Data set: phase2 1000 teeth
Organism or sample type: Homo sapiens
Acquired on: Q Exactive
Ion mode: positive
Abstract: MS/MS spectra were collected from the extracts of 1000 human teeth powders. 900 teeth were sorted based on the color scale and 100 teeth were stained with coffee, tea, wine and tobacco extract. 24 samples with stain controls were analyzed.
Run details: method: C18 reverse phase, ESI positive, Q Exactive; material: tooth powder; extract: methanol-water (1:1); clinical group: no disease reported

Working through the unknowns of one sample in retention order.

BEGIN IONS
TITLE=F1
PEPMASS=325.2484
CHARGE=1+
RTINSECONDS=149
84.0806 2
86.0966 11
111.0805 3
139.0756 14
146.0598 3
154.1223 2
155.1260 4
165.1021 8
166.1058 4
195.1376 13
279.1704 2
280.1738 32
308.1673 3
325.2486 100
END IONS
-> Small ions: 111.0805 C7H11O+, 86.0966 C5H12N+, 84.0806 C5H10N+. Formula: undetermined. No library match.

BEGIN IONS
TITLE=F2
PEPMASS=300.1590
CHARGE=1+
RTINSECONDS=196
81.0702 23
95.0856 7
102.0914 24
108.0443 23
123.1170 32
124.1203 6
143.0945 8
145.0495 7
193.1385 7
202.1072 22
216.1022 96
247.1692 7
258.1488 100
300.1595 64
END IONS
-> Tentative composition C18H22NO3+. (p = 0.85).
Peak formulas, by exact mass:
81.0702 = C6H9+
95.0856 = C7H11+
102.0914 = C5H12NO+
108.0443 = C6H6NO+
123.1170 = C9H15+
216.1022 = C13H14NO2+ loss of C5H8O
258.1488 = C16H20NO2+ loss of C2H2O
300.1595 = C18H22NO3+ (precursor)

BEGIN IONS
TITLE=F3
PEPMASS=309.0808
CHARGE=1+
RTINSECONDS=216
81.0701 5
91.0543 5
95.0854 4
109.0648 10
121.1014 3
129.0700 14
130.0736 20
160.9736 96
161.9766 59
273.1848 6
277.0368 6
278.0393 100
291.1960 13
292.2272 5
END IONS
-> Precursor loses CH5N to 278.0393. Small ions: 129.0700 C10H9+, 109.0648 C7H9O+, 91.0543 C7H7+, 81.0701 C6H9+. Formula: undetermined. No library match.

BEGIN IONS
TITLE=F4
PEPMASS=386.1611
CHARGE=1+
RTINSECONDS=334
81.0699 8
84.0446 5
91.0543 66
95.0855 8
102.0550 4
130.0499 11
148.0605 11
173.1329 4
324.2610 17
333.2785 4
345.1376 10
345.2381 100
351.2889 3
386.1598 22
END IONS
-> Tentative composition C22H20N5O2+.

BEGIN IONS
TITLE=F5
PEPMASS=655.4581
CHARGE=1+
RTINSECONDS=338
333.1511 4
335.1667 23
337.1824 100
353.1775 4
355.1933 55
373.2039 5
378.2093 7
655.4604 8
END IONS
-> Candidate ion formulas, none certain: C41H59N4O3+ 0.12. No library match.
